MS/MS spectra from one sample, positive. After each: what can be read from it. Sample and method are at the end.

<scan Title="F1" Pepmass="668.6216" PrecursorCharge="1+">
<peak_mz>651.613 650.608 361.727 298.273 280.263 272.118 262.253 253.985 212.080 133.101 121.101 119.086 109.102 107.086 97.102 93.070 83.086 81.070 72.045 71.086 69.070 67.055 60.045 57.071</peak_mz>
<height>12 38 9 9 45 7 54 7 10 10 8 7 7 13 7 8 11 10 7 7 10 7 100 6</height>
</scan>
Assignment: Ion C41H82NO5+, likely [M+H]+ of C41H81NO5; structure open. Estimated probability 0.83. tR 364 s.
Peak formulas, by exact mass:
650.608 C41H80NO4+ loss of H2O
298.273 C18H36NO2+
280.263 C18H34NO+
262.253 C18H32N+
133.101 C10H13+
121.101 C9H13+
119.086 C9H11+
109.102 C8H13+
107.086 C8H11+
97.102 C7H13+
93.070 C7H9+
83.086 C6H11+
81.070 C6H9+
72.045 C3H6NO+
71.086 C5H11+
69.070 C5H9+
67.055 C5H7+
60.045 C2H6NO+
57.071 C4H9+

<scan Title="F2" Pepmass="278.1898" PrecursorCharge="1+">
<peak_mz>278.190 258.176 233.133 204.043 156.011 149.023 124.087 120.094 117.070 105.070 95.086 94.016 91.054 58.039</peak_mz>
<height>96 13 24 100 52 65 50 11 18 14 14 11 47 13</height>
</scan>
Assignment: The ion is C20H24N+. Much of the strong signal is not assigned to this ion. tR 366 s.

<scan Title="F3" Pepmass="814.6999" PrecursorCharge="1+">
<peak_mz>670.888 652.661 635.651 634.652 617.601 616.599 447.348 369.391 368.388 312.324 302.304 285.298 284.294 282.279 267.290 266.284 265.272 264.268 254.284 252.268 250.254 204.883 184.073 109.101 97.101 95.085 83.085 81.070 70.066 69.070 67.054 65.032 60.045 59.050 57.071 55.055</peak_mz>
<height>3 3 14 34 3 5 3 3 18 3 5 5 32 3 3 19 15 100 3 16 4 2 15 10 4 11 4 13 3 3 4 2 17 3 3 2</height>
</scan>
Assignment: Low-mass fragments fit 109.101 C8H13+, 95.085 C7H11+, 81.070 C6H9+, 60.045 C2H6NO+. tR 367 s.

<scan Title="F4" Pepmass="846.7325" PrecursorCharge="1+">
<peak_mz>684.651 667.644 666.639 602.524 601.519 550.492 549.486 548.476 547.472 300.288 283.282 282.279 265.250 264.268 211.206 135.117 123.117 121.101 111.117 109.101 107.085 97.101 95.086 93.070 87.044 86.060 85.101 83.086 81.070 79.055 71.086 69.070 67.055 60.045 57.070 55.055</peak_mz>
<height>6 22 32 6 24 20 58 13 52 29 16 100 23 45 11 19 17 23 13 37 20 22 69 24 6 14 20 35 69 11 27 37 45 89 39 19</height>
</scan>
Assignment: Low-mass fragments fit 135.117 C10H15+, 123.117 C9H15+, 121.101 C9H13+, 111.117 C8H15+, 109.101 C8H13+, 107.085 C8H11+, 97.101 C7H13+, 95.086 C7H11+, 93.070 C7H9+, 87.044 C4H7O2+, 86.060 C4H8NO+, 85.101 C6H13+, 83.086 C6H11+, 81.070 C6H9+, 79.055 C6H7+, 71.086 C5H11+, 69.070 C5H9+, 67.055 C5H7+, 60.045 C2H6NO+, 57.070 C4H9+, 55.055 C4H7+. tR 369 s.

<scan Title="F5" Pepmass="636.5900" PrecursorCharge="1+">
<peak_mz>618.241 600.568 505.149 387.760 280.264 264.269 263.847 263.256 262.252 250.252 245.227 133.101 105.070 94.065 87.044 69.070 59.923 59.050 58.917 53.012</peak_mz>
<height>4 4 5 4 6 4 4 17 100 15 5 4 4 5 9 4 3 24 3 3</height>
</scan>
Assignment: Ion C40H78NO4+, likely [M+H]+ of C40H77NO4; structure open. Estimated probability 0.96. tR 371 s.
Peak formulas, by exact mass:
600.568 C40H74NO2+ loss of 2 H2O
280.264 C18H34NO+
264.269 C18H34N+
262.252 C18H32N+
250.252 C17H32N+
245.227 C18H29+
94.065 C6H8N+
87.044 C4H7O2+
59.050 C3H7O+

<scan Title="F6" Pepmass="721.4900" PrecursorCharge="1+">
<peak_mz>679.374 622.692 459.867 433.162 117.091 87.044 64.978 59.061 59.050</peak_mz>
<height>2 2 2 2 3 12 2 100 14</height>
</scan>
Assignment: Low-mass fragments fit 87.044 C4H7O2+, 59.061 C2H7N2+, 59.050 C3H7O+. tR 417 s.

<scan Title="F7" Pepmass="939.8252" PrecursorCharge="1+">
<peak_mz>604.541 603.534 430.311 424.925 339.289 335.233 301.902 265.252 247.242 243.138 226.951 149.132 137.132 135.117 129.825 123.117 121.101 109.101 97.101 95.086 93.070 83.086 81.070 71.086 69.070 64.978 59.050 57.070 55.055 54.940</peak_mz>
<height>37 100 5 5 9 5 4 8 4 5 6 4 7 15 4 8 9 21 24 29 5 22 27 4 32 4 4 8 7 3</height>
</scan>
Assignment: Low-mass fragments fit 135.117 C10H15+, 123.117 C9H15+, 121.101 C9H13+, 109.101 C8H13+, 97.101 C7H13+, 95.086 C7H11+, 83.086 C6H11+, 81.070 C6H9+, 69.070 C5H9+, 57.070 C4H9+, 55.055 C4H7+. tR 426 s.

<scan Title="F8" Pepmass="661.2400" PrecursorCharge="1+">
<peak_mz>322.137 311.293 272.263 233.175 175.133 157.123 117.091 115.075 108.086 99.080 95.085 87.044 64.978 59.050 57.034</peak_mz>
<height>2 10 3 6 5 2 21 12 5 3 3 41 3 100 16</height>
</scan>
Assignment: Formula candidates: C33H42O12P+ (92% of fragment height). Low-mass fragments fit 87.044 C4H7O2+, 59.050 C3H7O+, 57.034 C3H5O+. tR 432 s.

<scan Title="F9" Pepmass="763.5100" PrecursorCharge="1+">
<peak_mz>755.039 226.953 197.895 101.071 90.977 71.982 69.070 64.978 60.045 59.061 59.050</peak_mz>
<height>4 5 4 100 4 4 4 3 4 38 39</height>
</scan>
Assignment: Low-mass fragments fit 101.071 C4H9N2O+, 59.061 C2H7N2+, 59.050 C3H7O+. tR 439 s.

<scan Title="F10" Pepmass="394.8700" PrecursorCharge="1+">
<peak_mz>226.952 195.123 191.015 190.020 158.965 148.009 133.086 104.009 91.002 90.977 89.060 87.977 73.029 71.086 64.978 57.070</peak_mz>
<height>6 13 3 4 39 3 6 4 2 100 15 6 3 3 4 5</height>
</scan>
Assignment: Reads as inorganic or metal-containing ion. Estimated probability 0.80. tR 441 s.

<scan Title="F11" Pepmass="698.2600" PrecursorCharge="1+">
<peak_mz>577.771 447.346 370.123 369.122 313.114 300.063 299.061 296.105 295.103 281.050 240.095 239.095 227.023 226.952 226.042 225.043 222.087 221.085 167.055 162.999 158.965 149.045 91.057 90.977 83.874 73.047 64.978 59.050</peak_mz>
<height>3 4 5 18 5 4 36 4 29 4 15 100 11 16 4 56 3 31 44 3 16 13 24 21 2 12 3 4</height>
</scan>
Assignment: Reads as siloxane background ion. Estimated probability 0.95. tR 447 s.

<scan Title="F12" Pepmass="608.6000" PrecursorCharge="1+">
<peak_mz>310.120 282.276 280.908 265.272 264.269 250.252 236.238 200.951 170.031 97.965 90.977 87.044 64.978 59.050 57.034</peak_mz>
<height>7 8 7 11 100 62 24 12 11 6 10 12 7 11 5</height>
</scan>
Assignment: Ion C39H78NO3+, likely [M+H]+ of C39H77NO3; structure open. Likely class: Sphingolipids. A better scan would help confirm this. Estimated probability 0.86. tR 455 s.
Peak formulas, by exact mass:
264.269 C18H34N+
250.252 C17H32N+
236.238 C16H30N+
87.044 C4H7O2+
59.050 C3H7O+
57.034 C3H5O+

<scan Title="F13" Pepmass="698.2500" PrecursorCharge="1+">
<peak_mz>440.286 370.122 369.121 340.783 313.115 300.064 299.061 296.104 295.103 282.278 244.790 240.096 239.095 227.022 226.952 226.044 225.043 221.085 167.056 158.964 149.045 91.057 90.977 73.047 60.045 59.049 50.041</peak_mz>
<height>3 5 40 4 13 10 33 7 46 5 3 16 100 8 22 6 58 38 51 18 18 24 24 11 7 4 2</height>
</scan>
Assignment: Reads as siloxane background ion. Estimated probability 0.95. tR 457 s.

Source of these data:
Source: Homo sapiens
Instrument: Q Exactive
Extract: ethanol-water (9:1)
Run type: standard
Method: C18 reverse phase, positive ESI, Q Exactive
